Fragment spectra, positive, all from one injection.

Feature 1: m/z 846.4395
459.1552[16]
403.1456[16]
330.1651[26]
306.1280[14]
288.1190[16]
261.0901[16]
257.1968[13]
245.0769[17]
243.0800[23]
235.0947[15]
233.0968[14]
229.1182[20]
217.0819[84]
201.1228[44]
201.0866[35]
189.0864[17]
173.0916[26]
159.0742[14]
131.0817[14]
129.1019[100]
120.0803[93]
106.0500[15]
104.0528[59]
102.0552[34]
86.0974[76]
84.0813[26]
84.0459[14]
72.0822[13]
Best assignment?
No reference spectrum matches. Formula: undetermined. By mass alone: 131.0817 C5H11N2O2+, 129.1019 C6H13N2O+, 106.0500 C3H8NO3+, 102.0552 C4H8NO2+. RT = 269 s

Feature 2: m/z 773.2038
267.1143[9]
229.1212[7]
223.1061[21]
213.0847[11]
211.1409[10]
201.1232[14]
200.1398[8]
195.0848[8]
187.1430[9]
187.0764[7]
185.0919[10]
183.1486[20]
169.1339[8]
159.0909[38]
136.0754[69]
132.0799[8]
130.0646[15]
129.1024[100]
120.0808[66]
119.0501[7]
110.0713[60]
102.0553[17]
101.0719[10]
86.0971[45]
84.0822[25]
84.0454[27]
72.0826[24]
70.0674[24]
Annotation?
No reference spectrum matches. Formula: undetermined. By mass alone: 169.1339 C9H17N2O+, 136.0754 C8H10NO+, 129.1024 C6H13N2O+, 120.0808 C8H10N+, 110.0713 C5H8N3+, 102.0553 C4H8NO2+. RT = 287 s

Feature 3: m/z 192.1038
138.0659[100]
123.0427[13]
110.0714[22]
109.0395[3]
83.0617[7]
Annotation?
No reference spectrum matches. Formula: undetermined. RT = 57 s

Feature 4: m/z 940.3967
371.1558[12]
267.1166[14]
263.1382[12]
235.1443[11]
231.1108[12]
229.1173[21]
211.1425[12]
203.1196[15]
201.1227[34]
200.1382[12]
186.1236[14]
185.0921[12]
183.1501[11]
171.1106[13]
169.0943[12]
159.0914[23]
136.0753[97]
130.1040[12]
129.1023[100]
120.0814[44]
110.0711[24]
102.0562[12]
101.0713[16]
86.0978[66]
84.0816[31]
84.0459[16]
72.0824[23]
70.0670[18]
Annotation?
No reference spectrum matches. Formula: undetermined. By mass alone: 159.0914 C10H11N2+, 136.0753 C8H10NO+, 129.1023 C6H13N2O+, 110.0711 C5H8N3+, 101.0713 C4H9N2O+. RT = 288 s

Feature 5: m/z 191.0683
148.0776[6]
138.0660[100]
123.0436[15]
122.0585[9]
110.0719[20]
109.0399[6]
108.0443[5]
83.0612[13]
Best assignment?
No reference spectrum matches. Formula: undetermined. By mass alone: 138.0660 C6H8N3O+. RT = 177 s

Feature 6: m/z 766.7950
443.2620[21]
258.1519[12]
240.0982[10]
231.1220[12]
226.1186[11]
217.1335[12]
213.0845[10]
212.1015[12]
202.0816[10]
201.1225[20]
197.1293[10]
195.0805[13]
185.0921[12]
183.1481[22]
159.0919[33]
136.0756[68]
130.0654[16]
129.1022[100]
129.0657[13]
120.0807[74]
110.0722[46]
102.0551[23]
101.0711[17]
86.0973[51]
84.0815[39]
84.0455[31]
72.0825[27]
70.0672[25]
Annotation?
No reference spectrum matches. Formula: undetermined. By mass alone: 159.0919 C10H11N2+, 136.0756 C8H10NO+, 130.0654 C9H8N+, 129.1022 C6H13N2O+, 129.0657 C5H9N2O2+, 120.0807 C8H10N+, 102.0551 C4H8NO2+, 101.0711 C4H9N2O+. RT = 287 s

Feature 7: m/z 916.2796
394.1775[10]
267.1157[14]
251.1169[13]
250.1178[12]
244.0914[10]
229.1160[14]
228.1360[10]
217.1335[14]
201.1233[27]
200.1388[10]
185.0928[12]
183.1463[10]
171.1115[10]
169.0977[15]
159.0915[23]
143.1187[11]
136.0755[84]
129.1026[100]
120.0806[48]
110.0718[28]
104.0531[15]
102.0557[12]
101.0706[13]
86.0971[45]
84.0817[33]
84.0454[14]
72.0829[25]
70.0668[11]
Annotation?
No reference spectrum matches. Formula: undetermined. By mass alone: 169.0977 C8H13N2O2+, 159.0915 C10H11N2+, 136.0755 C8H10NO+, 129.1026 C6H13N2O+, 120.0806 C8H10N+, 101.0706 C4H9N2O+. RT = 289 s

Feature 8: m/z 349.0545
195.0852[13]
138.0491[12]
137.0454[100]
119.0350[4] [C5H3N4+]
97.0294[8]
Which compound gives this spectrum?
[M+H]+ of C10H13N4O8P; best candidate, uncertain: Inosine-5'-monophosphate, O=c1nc[nH]c2c1ncn2C1OC(COP(=O)(O)O)C(O)C1O. Class: Purine nucleotides. RT = 51 s.
Candidates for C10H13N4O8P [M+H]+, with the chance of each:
  0.66 Inosine-5'-monophosphate, O=c1nc[nH]c2c1ncn2C1OC(COP(=O)(O)O)C(O)C1O
  0.34 something else

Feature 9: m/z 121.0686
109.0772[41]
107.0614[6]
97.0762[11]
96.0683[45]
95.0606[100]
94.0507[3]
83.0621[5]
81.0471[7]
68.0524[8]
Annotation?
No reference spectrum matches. Formula: undetermined. RT = 13 s

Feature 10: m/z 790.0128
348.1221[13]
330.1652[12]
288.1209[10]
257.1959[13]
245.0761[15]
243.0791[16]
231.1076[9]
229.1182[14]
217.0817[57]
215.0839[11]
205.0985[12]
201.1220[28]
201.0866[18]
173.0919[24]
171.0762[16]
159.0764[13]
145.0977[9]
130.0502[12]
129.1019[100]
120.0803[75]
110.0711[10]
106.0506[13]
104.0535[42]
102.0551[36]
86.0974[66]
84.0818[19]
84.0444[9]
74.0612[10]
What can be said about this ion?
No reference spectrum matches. Formula: undetermined. By mass alone: 173.0919 C7H13N2O3+, 171.0762 C7H11N2O3+, 159.0764 C6H11N2O3+, 130.0502 C5H8NO3+, 129.1019 C6H13N2O+, 110.0711 C5H8N3+, 102.0551 C4H8NO2+, 84.0444 C4H6NO+. RT = 270 s

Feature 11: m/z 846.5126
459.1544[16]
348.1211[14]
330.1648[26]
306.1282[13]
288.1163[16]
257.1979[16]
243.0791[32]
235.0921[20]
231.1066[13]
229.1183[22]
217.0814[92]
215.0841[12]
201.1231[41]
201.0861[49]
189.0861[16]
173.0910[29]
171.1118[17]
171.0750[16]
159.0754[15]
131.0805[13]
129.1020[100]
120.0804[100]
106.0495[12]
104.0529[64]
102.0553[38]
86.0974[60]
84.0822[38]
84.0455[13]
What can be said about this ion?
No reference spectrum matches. Formula: undetermined. By mass alone: 129.1020 C6H13N2O+, 120.0804 C8H10N+, 106.0495 C3H8NO3+, 102.0553 C4H8NO2+. RT = 268 s

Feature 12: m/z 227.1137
156.0759[3]
143.0887[5]
142.0862[100] [C7H12NO2+ loss of C2H3N3O]
131.9747[3]
124.0751[5] [C7H10NO+ loss of C2H5N3O2]
116.0725[3]
114.0553[10] [C5H8NO2+ loss of C4H7N3O]
113.9633[4]
112.0507[10] [C4H6N3O+ loss of C5H9NO2]
110.0712[15] [C5H8N3+ histidine immonium]
96.0806[6] [C6H10N+ loss of C3H5N3O3]
70.0672[18]
What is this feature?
Likely Carnosine, NCCC(=O)NC(Cc1cnc[nH]1)C(=O)O (C9H14N4O3, [M+H]+). RT = 18 s.
Candidates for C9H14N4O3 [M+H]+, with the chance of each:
  0.78 Carnosine, NCCC(=O)NC(Cc1cnc[nH]1)C(=O)O
  0.22 something else

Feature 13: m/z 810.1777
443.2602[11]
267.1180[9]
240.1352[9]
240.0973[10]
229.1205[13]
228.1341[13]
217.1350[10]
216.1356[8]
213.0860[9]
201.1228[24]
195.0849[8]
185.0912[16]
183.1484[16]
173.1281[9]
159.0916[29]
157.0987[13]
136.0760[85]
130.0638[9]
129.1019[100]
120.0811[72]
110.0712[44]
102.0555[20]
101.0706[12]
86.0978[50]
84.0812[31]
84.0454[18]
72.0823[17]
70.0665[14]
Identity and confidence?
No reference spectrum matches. Formula: undetermined. By mass alone: 173.1281 C8H17N2O2+, 159.0916 C10H11N2+, 136.0760 C8H10NO+, 129.1019 C6H13N2O+, 120.0811 C8H10N+, 110.0712 C5H8N3+, 101.0706 C4H9N2O+, 84.0812 C5H10N+. RT = 286 s

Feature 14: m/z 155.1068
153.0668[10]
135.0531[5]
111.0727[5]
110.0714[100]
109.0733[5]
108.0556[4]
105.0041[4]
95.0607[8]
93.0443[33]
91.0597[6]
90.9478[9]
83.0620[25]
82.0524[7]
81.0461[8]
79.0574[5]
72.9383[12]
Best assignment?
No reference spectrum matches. Formula: undetermined. By mass alone: 110.0714 C5H8N3+, 95.0607 C5H7N2+. RT = 11 s

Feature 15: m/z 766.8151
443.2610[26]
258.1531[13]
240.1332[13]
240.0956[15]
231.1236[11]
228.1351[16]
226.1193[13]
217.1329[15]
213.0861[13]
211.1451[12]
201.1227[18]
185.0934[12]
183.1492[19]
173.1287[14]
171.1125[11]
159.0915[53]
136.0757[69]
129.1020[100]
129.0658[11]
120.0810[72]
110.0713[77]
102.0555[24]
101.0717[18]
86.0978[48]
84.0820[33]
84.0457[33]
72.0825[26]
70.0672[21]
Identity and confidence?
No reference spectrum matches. Formula: undetermined. By mass alone: 173.1287 C8H17N2O2+, 171.1125 C8H15N2O2+, 159.0915 C10H11N2+, 136.0757 C8H10NO+, 129.1020 C6H13N2O+, 129.0658 C5H9N2O2+, 120.0810 C8H10N+, 110.0713 C5H8N3+, 102.0555 C4H8NO2+. RT = 284 s

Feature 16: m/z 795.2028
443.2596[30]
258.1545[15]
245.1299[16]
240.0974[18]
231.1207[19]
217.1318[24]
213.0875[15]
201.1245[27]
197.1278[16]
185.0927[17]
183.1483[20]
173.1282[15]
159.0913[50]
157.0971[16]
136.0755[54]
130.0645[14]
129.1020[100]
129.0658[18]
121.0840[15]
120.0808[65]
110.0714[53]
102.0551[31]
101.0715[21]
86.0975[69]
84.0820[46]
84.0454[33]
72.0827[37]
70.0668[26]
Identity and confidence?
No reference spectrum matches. Formula: undetermined. By mass alone: 173.1282 C8H17N2O2+, 159.0913 C10H11N2+, 157.0971 C7H13N2O2+, 136.0755 C8H10NO+, 129.1020 C6H13N2O+, 129.0658 C5H9N2O2+, 120.0808 C8H10N+, 110.0714 C5H8N3+, 102.0551 C4H8NO2+. RT = 283 s

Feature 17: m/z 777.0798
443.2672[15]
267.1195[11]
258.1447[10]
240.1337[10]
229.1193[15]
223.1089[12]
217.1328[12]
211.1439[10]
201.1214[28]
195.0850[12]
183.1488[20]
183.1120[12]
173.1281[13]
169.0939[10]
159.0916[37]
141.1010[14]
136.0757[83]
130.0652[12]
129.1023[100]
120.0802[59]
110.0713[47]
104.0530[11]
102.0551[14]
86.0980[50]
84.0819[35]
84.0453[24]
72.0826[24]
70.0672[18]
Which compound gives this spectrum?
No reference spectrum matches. Formula: undetermined. By mass alone: 173.1281 C8H17N2O2+, 159.0916 C10H11N2+, 136.0757 C8H10NO+, 130.0652 C9H8N+, 129.1023 C6H13N2O+, 110.0713 C5H8N3+, 102.0551 C4H8NO2+. RT = 290 s

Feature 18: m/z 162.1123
162.1124[100] [precursor]
160.1331[37]
157.9758[4]
156.9733[13]
138.9651[6]
110.0702[3]
104.0430[7]
103.0395[71] [C4H7O3+ loss of C3H9N]
102.0920[86] [C5H12NO+ loss of C2H4O2]
102.0638[3]
101.0604[28] [C5H9O2+ loss of C2H7NO]
85.0298[55]
83.0503[9]
60.0833[9]
Which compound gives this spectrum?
Composition C7H16NO3+; not identified further. This scan alone may not settle the call. RT = 14 s

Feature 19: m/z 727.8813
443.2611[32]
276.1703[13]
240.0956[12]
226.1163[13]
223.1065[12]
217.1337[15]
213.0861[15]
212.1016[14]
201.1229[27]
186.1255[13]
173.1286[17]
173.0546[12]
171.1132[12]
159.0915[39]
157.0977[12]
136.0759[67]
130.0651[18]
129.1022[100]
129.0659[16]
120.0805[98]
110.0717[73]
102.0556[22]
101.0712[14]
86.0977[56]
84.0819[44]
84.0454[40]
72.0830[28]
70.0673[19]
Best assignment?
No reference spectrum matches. Formula: undetermined. By mass alone: 173.1286 C8H17N2O2+, 171.1132 C8H15N2O2+, 159.0915 C10H11N2+, 136.0759 C8H10NO+, 130.0651 C9H8N+, 129.1022 C6H13N2O+, 129.0659 C5H9N2O2+, 120.0805 C8H10N+, 110.0717 C5H8N3+, 101.0712 C4H9N2O+. RT = 285 s

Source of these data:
Organism or sample type: Rattus sp.
Acquired on: maXis
Preparation in this study: C18 reversed-phase UHPLC with Bruker maXis Impact, positive polarity LC-MS/MS.
This injection: extract: dilution 5X; material: pelvic floor muscle
Data set: Rat Pelvic Floor Muscles Test Dataset Upload 2
Keywords: rat, pelvic floor muscles, pregnancy
